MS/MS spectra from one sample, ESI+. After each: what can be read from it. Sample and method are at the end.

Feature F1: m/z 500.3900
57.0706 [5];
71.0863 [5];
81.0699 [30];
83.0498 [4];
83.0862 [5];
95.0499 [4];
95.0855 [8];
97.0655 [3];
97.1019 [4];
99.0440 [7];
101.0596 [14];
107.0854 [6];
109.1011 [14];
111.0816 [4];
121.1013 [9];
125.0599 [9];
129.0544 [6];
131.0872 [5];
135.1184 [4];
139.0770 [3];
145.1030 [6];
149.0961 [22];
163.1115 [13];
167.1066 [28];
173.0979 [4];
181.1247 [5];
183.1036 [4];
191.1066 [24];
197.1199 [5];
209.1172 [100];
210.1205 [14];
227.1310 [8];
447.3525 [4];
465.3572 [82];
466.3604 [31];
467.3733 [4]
Ion C28H54NO6+, likely [M+NH4]+ of C28H50O6; structure open. This scan alone may not settle the call. It comes off at 5.8 min.
Peak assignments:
- 57.0706: C4H9+
- 71.0863: C5H11+
- 81.0699: C6H9+
- 83.0862: C6H11+
- 95.0855: C7H11+
- 99.0440: C5H7O2+
- 101.0596: C5H9O2+
- 107.0854: C8H11+
- 109.1011: C8H13+
- 111.0816: C7H11O+
- 121.1013: C9H13+
- 125.0599: C7H9O2+
- 129.0544: C6H9O3+
- 149.0961: C10H13O+
- 163.1115: C11H15O+
- 167.1066: C10H15O2+
- 191.1066: C12H15O2+
- 209.1172: C12H17O3+
- 465.3572: C28H49O5+ (loss of H2O + NH3)

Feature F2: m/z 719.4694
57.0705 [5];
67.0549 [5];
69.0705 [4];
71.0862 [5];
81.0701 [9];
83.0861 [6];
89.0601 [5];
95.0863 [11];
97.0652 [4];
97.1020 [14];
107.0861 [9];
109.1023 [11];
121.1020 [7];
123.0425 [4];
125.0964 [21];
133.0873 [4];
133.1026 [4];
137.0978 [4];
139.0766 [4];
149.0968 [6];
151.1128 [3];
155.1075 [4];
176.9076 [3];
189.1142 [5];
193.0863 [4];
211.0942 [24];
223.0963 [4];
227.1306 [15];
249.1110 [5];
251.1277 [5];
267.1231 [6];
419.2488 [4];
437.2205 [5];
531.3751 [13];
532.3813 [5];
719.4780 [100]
Fragments with one fitting formula: 155.1075 C9H15O2+, 151.1128 C10H15O+, 139.0766 C8H11O2+, 121.1020 C9H13+, 109.1023 C8H13+, 107.0861 C8H11+, 97.1020 C7H13+, 95.0863 C7H11+, 89.0601 C4H9O2+, 83.0861 C6H11+, 81.0701 C6H9+, 71.0862 C5H11+, 69.0705 C5H9+, 67.0549 C5H7+, 57.0705 C4H9+. Possible markers: 89.0601 (polyethylene glycol unit). No confident formula. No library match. It comes off at 5.8 min.

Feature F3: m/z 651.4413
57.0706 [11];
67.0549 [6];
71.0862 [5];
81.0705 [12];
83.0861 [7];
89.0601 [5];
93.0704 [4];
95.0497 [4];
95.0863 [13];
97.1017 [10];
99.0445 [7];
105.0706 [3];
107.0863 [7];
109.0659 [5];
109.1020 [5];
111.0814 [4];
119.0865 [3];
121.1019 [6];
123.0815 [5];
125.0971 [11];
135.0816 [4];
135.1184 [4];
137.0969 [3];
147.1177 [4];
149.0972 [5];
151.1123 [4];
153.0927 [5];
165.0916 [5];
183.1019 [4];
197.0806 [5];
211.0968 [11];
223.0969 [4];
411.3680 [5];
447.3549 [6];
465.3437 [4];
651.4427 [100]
Tentative composition C35H64NaO9+. It comes off at 5.8 min.
Peak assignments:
- 57.0706: C4H9+
- 67.0549: C5H7+
- 71.0862: C5H11+
- 81.0705: C6H9+
- 83.0861: C6H11+
- 93.0704: C7H9+
- 95.0497: C6H7O+
- 95.0863: C7H11+
- 97.1017: C7H13+
- 99.0445: C5H7O2+
- 105.0706: C8H9+
- 107.0863: C8H11+
- 109.0659: C7H9O+
- 109.1020: C8H13+
- 111.0814: C7H11O+
- 119.0865: C9H11+
- 121.1019: C9H13+
- 137.0969: C9H13O+
- 147.1177: C11H15+
- 149.0972: C10H13O+
- 151.1123: C10H15O+
- 165.0916: C10H13O2+
- 183.1019: C10H15O3+
- 197.0806: C10H13O4+
- 211.0968: C11H15O4+
- 223.0969: C12H15O4+
- 465.3437: C24H49O8+
- 651.4427: C35H64NaO9+ precursor

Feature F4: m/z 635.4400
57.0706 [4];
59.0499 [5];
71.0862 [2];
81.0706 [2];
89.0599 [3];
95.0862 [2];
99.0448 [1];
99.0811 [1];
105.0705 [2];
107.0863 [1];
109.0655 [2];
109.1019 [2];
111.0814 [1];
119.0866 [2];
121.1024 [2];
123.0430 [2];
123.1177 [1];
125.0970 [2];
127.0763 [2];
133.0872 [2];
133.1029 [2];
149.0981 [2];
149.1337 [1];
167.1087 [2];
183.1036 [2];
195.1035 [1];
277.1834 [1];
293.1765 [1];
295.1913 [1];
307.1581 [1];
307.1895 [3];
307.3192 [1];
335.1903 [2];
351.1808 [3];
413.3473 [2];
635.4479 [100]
Fragments with one fitting formula: 149.1337 C11H17+, 127.0763 C7H11O2+, 123.1177 C9H15+, 121.1024 C9H13+, 111.0814 C7H11O+, 109.1019 C8H13+, 107.0863 C8H11+, 105.0705 C8H9+, 95.0862 C7H11+, 89.0599 C4H9O2+, 81.0706 C6H9+, 71.0862 C5H11+, 59.0499 C3H7O+, 57.0706 C4H9+. Possible markers: 89.0599 (polyethylene glycol unit). No confident formula. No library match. It comes off at 5.8 min.

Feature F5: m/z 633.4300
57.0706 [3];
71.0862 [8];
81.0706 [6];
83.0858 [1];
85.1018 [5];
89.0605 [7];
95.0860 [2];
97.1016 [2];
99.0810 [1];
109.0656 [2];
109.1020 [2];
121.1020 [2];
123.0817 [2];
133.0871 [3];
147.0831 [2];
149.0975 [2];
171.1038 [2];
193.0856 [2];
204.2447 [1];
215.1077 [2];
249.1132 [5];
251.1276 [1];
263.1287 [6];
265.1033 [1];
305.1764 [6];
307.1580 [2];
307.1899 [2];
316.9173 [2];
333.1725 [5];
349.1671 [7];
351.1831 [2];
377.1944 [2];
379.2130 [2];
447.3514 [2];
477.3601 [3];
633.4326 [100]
Fragments with one fitting formula: 121.1020 C9H13+, 109.1020 C8H13+, 97.1016 C7H13+, 95.0860 C7H11+, 89.0605 C4H9O2+, 85.1018 C6H13+, 83.0858 C6H11+, 81.0706 C6H9+, 71.0862 C5H11+, 57.0706 C4H9+. Possible markers: 89.0605 (polyethylene glycol unit). No confident formula. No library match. It comes off at 5.8 min.

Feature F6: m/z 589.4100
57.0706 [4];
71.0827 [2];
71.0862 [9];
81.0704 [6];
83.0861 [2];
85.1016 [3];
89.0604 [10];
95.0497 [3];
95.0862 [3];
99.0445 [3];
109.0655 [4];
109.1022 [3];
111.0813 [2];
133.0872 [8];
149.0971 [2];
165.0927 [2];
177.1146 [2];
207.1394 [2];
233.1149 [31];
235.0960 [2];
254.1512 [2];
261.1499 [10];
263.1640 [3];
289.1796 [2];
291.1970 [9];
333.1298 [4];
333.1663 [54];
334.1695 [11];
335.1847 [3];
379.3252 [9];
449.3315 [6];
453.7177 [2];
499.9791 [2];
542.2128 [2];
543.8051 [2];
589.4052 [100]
Tentative composition C33H58NaO7+. This scan alone may not settle the call. It comes off at 5.8 min.
Peak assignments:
- 57.0706: C4H9+
- 71.0862: C5H11+
- 81.0704: C6H9+
- 85.1016: C6H13+
- 95.0497: C6H7O+
- 95.0862: C7H11+
- 99.0445: C5H7O2+
- 109.0655: C7H9O+
- 109.1022: C8H13+
- 207.1394: C13H19O2+
- 261.1499: C16H21O3+
- 263.1640: C16H23O3+
- 291.1970: C18H27O3+
- 333.1298: C16H22NaO6+
- 333.1663: C17H26NaO5+
- 589.4052: C33H58NaO7+ precursor

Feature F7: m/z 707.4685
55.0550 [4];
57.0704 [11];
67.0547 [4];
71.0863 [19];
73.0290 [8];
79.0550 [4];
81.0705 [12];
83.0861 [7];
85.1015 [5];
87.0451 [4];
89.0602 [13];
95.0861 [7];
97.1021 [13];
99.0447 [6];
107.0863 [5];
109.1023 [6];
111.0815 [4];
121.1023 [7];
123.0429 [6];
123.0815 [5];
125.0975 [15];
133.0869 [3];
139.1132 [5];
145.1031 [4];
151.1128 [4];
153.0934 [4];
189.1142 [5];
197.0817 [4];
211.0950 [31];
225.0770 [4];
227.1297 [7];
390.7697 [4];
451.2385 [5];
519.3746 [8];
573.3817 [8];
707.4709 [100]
Fragments with one fitting formula: 151.1128 C10H15O+, 121.1023 C9H13+, 111.0815 C7H11O+, 109.1023 C8H13+, 107.0863 C8H11+, 97.1021 C7H13+, 95.0861 C7H11+, 89.0602 C4H9O2+, 87.0451 C4H7O2+, 85.1015 C6H13+, 83.0861 C6H11+, 81.0705 C6H9+, 79.0550 C6H7+, 73.0290 C3H5O2+, 71.0863 C5H11+, 67.0547 C5H7+, 57.0704 C4H9+, 55.0550 C4H7+. Possible markers: 89.0602 (polyethylene glycol unit). No confident formula. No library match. It comes off at 5.8 min.

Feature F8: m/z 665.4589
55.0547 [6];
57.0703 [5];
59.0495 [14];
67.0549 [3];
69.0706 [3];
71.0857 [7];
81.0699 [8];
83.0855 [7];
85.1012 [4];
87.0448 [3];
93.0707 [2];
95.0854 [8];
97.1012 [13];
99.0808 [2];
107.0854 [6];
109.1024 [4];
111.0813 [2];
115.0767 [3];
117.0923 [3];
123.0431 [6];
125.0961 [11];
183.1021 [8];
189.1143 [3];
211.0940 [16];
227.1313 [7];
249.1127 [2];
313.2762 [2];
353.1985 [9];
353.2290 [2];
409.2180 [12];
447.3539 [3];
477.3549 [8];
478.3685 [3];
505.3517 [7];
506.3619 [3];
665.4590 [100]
Tentative composition C36H66NaO9+. It comes off at 5.8 min.
Peak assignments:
- 55.0547: C4H7+
- 57.0703: C4H9+
- 59.0495: C3H7O+
- 67.0549: C5H7+
- 69.0706: C5H9+
- 71.0857: C5H11+
- 81.0699: C6H9+
- 83.0855: C6H11+
- 85.1012: C6H13+
- 87.0448: C4H7O2+
- 93.0707: C7H9+
- 95.0854: C7H11+
- 97.1012: C7H13+
- 99.0808: C6H11O+
- 107.0854: C8H11+
- 109.1024: C8H13+
- 111.0813: C7H11O+
- 115.0767: C6H11O2+
- 117.0923: C6H13O2+
- 123.0431: C7H7O2+
- 183.1021: C10H15O3+
- 211.0940: C9H16NaO4+
- 249.1127: C14H17O4+
- 313.2762: C19H37O3+
- 353.1985: C19H29O6+
- 409.2180: C20H34NaO7+
- 505.3517: C28H50NaO6+
- 665.4590: C36H66NaO9+ precursor

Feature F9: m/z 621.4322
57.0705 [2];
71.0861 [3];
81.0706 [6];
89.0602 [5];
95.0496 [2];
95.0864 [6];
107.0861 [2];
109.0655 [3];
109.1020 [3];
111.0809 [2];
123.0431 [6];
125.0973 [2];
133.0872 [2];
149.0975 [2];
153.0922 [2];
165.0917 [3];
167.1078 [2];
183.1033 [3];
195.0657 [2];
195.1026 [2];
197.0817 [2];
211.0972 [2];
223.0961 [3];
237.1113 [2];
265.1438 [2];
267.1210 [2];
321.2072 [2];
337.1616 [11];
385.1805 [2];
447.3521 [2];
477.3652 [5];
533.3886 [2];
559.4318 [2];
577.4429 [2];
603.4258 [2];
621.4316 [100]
Neutral losses: H2O to 603.4258, CO2 to 577.4429. Fragments with one fitting formula: 109.1020 C8H13+, 107.0861 C8H11+, 95.0864 C7H11+, 89.0602 C4H9O2+, 81.0706 C6H9+, 71.0861 C5H11+, 57.0705 C4H9+. Possible markers: 89.0602 (polyethylene glycol unit). No confident formula. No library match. It comes off at 5.8 min.

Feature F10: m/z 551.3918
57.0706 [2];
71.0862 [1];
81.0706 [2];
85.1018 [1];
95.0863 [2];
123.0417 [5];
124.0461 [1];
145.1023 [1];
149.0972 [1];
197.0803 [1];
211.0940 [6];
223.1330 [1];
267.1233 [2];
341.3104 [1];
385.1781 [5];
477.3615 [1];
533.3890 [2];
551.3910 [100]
Tentative composition C30H56NaO7+. It comes off at 5.9 min.
Peak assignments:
- 57.0706: C4H9+
- 71.0862: C5H11+
- 81.0706: C6H9+
- 85.1018: C6H13+
- 95.0863: C7H11+
- 123.0417: C5H8NaO2+
- 145.1023: C11H13+
- 149.0972: C10H13O+
- 197.0803: C10H13O4+
- 211.0940: C9H16NaO4+
- 223.1330: C13H19O3+
- 267.1233: C14H19O5+
- 477.3615: C29H49O5+ (loss of CH7NaO2)
- 551.3910: C30H56NaO7+ precursor

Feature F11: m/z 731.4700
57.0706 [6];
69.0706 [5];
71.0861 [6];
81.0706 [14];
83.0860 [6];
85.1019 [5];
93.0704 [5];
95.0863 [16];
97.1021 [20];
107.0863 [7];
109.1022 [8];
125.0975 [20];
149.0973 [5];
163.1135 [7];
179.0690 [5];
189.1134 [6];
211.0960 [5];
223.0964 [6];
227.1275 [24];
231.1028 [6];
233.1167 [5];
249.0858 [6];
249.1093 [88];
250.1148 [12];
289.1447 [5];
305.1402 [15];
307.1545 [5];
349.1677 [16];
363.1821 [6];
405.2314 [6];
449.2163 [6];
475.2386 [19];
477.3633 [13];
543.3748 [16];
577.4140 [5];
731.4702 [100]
Fragments with one fitting formula: 109.1022 C8H13+, 107.0863 C8H11+, 97.1021 C7H13+, 95.0863 C7H11+, 93.0704 C7H9+, 85.1019 C6H13+, 83.0860 C6H11+, 81.0706 C6H9+, 71.0861 C5H11+, 69.0706 C5H9+, 57.0706 C4H9+. No confident formula. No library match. It comes off at 5.9 min.

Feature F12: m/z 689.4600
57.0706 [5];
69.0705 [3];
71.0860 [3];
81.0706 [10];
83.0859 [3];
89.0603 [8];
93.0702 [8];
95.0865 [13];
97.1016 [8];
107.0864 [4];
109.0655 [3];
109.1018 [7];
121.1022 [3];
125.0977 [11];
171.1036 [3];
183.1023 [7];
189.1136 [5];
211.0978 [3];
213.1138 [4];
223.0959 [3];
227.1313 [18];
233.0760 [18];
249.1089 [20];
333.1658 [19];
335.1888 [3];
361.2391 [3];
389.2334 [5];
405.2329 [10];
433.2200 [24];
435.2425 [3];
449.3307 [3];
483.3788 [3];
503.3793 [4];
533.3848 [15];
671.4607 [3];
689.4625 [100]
Fragments with one fitting formula: 121.1022 C9H13+, 109.1018 C8H13+, 107.0864 C8H11+, 97.1016 C7H13+, 95.0865 C7H11+, 93.0702 C7H9+, 89.0603 C4H9O2+, 83.0859 C6H11+, 81.0706 C6H9+, 71.0860 C5H11+, 69.0705 C5H9+, 57.0706 C4H9+. Possible markers: 89.0603 (polyethylene glycol unit). No confident formula. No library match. It comes off at 5.9 min.

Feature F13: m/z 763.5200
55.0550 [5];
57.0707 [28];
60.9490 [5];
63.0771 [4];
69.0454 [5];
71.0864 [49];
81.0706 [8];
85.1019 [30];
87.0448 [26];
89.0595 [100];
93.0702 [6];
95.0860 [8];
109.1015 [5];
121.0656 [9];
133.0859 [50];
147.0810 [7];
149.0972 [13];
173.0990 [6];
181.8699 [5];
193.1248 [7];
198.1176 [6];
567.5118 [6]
Ion C40H75O13+, likely [M+H]+ of C40H74O13; structure open. It comes off at 5.9 min.
Peak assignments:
- 55.0550: C4H7+
- 57.0707: C4H9+
- 71.0864: C5H11+
- 81.0706: C6H9+
- 85.1019: C6H13+
- 87.0448: C4H7O2+
- 89.0595: C4H9O2+
- 93.0702: C7H9+
- 95.0860: C7H11+
- 109.1015: C8H13+
- 121.0656: C8H9O+
- 133.0859: C6H13O3+
- 147.0810: C10H11O+
- 149.0972: C10H13O+
Structure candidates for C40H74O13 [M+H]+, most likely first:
- CCCCCCCCCCc1ccc(OCCOCCOCCOCCOCCOCCOCCOCCOCCOCCOCCOCCO)cc1 (in silico): 9%
- CCCCCCCCCc1cc(C)ccc1OCCOCCOCCOCCOCCOCCOCCOCCOCCOCCOCCOCCO: 4%
- not listed: 87%

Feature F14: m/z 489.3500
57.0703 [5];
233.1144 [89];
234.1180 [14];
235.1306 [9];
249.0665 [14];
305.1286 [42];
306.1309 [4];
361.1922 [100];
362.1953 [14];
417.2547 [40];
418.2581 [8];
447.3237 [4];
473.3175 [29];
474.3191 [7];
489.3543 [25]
Tentative composition C28H50NaO5+. This scan alone may not settle the call. Some main peaks are unassigned, so the spectrum may be mixed. It comes off at 5.9 min.

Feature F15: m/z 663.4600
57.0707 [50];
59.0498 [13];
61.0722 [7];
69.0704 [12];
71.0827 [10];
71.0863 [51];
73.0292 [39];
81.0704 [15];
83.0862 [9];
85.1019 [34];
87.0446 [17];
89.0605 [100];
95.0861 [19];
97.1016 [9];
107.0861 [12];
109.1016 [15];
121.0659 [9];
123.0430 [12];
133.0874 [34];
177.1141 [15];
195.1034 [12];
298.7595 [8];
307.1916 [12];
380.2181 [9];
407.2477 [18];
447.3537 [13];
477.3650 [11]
Fragments with one fitting formula: 109.1016 C8H13+, 107.0861 C8H11+, 97.1016 C7H13+, 95.0861 C7H11+, 89.0605 C4H9O2+, 87.0446 C4H7O2+, 85.1019 C6H13+, 83.0862 C6H11+, 81.0704 C6H9+, 73.0292 C3H5O2+, 71.0863 C5H11+, 69.0704 C5H9+, 59.0498 C3H7O+, 57.0707 C4H9+. Possible markers: 89.0605 (polyethylene glycol unit). No confident formula. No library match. It comes off at 5.9 min.

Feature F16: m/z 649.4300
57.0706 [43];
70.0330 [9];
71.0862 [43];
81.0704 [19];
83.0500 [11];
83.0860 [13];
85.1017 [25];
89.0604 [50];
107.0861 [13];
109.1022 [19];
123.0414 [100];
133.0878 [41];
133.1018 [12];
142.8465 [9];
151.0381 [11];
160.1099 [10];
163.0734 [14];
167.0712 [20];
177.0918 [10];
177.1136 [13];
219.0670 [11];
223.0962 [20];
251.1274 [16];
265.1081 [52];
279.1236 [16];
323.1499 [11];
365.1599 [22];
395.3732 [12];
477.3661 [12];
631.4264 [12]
Fragments with one fitting formula: 133.1018 C10H13+, 109.1022 C8H13+, 107.0861 C8H11+, 89.0604 C4H9O2+, 85.1017 C6H13+, 83.0860 C6H11+, 83.0500 C5H7O+, 81.0704 C6H9+, 71.0862 C5H11+, 57.0706 C4H9+. Possible markers: 89.0604 (polyethylene glycol unit). No confident formula. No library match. It comes off at 5.9 min.

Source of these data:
Species: Homo sapiens
Mass spectrometer: Q Exactive
Preparation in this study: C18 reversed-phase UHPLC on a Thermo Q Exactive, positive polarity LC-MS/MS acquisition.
Run details: material: feces; method: C18 RP-UHPLC, positive mode, Q Exactive
Project: ONR HumanStudy
Tags: Sleep
MassIVE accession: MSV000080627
